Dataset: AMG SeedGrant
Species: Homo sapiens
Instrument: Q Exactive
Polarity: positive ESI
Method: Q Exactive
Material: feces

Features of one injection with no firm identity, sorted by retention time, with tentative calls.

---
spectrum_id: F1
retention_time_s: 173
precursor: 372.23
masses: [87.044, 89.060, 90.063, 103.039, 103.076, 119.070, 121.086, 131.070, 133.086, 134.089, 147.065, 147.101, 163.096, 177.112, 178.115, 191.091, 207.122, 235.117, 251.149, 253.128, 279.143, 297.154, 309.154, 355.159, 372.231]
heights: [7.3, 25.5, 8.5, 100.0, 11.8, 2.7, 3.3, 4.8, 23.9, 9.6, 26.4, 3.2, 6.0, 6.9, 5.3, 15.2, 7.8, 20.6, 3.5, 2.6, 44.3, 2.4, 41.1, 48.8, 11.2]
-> [M+H]+ of C16H34O9, probably Octaethylene glycol, OCCOCCOCCOCCOCCOCCOCCOCCO. What was isolated is the M+1 isotope of that ion.

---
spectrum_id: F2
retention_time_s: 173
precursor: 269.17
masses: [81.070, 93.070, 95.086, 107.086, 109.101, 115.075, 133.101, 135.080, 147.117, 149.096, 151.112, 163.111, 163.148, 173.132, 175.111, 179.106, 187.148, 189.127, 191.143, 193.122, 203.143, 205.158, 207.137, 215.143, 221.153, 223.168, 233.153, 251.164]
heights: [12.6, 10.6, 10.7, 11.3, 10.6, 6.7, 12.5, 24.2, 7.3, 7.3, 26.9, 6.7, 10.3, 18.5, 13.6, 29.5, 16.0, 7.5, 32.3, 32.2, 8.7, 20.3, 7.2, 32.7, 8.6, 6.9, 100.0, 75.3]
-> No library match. No formula scored well. Small ions: 163.148 C12H19+, 147.117 C11H15+, 133.101 C10H13+, 109.101 C8H13+, 107.086 C8H11+, 95.086 C7H11+, 93.070 C7H9+, 81.070 C6H9+.

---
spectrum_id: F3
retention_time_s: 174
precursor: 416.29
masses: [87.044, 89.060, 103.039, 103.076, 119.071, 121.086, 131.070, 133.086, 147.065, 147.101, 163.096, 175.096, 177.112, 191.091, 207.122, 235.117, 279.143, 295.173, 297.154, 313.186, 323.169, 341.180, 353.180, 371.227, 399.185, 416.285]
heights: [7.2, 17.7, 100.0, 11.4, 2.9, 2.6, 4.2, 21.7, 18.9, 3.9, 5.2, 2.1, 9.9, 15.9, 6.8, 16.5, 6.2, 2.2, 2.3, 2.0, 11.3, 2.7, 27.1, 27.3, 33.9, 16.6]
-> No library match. No formula scored well. Small ions: 103.039 C4H7O3+, 89.060 C4H9O2+, 87.044 C4H7O2+. Often a marker: 89.060 (polyethylene glycol unit); isomers are possible.

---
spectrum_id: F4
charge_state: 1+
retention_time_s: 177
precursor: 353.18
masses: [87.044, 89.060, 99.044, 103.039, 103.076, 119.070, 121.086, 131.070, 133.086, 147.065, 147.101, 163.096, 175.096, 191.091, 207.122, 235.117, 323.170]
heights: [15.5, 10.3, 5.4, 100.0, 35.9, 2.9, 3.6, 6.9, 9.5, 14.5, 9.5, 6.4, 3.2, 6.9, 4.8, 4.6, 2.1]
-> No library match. No formula scored well. Small ions: 103.039 C4H7O3+, 89.060 C4H9O2+, 87.044 C4H7O2+.

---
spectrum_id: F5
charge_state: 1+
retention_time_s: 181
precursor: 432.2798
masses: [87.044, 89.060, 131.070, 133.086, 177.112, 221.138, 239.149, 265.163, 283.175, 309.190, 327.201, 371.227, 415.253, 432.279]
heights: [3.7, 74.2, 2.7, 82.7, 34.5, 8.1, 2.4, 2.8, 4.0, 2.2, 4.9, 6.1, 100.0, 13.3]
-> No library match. No formula scored well. Small ions: 89.060 C4H9O2+. Often a marker: 89.060 (polyethylene glycol unit); isomers are possible.

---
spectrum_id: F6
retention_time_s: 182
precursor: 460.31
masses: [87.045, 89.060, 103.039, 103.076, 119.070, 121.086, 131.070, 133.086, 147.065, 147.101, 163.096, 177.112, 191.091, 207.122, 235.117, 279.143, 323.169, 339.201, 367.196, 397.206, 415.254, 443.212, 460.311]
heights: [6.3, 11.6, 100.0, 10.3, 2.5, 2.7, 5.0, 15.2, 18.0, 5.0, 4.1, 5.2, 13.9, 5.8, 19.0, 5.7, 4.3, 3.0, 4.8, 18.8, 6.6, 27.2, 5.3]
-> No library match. No formula scored well. Small ions: 103.039 C4H7O3+, 89.060 C4H9O2+, 87.045 C4H7O2+.

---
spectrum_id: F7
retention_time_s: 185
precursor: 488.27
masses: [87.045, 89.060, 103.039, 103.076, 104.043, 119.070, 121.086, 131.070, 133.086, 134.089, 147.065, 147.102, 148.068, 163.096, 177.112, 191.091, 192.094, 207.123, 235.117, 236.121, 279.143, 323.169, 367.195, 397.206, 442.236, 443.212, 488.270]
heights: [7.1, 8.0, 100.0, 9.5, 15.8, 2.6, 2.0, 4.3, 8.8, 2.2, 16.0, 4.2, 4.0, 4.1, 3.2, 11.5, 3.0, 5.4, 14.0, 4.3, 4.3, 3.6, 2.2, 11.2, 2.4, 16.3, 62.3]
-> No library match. No formula scored well. Small ions: 103.039 C4H7O3+, 89.060 C4H9O2+, 87.045 C4H7O2+.

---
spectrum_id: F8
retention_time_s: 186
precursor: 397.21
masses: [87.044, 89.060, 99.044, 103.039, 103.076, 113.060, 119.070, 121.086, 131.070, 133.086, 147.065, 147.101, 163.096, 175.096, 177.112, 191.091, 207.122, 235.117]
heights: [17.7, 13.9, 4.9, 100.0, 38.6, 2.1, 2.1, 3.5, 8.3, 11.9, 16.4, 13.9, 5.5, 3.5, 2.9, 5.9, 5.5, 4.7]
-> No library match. No formula scored well. Small ions: 103.039 C4H7O3+, 89.060 C4H9O2+, 87.044 C4H7O2+.
